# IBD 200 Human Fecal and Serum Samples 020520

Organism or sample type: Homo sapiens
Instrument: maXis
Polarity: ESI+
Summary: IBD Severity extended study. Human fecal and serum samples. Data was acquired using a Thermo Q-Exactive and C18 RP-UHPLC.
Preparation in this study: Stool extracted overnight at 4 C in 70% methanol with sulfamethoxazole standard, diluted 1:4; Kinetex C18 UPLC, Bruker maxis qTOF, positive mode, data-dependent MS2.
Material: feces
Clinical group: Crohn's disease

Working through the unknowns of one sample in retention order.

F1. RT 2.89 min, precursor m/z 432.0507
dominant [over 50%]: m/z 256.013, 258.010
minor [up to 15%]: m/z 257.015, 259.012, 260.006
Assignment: Candidate ion formulas, none certain: C20H15ClNO8+, score 0.12. Losses from the precursor: C6H8O6 to 256.013.

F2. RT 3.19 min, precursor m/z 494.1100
dominant [over 50%]: m/z 269.072
intermediate [15 to 50%]: m/z 270.075, 295.087, 414.147 [C21H24N3O4S+ (loss of SO3)]
minor [up to 15%]: m/z 146.080, 172.094 [C8H14NO3+], 226.030, 236.093, 237.099 [C15H13N2O+], 271.070, 296.091, 349.028, 415.148, 494.104 [C21H24N3O7S2+ (precursor)]
Assignment: Ion C21H24N3O7S2+, likely [M+H]+ of C21H23N3O7S2; structure open. Estimated probability 0.81.

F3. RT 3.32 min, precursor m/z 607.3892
dominant [over 50%]: m/z 213.122 [C10H17N2O3+], 296.193
intermediate [15 to 50%]: m/z 169.131, 197.127 [C10H17N2O2+], 367.269, 395.263
minor [up to 15%]: m/z 198.127, 214.122, 297.199, 312.186, 393.248 [C20H33N4O4+], 394.253, 396.264, 492.319
Assignment: Tentatively CC(C)C(NC(=O)C1CCCN1)C(=O)NC(C(=O)NC(C(=O)N1CCCC1C(=O)N1CCCC1C(=O)O)C(C)C)C(C)C or a related isomer (C30H50N6O7, [M+H]+). Likely class: Polypeptides. Estimated probability 0.65.
Structure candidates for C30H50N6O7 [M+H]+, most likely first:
CC(C)C(NC(=O)C1CCCN1)C(=O)NC(C(=O)NC(C(=O)N1CCCC1C(=O)N1CCCC1C(=O)O)C(C)C)C(C)C (0.65)
CC(C)C(N)C(=O)N1CCCC1C(=O)NC(C(=O)NC(C(=O)N1CCCC1C(=O)N1CCCC1C(=O)O)C(C)C)C(C)C (in silico) (0.04)
other (0.31)
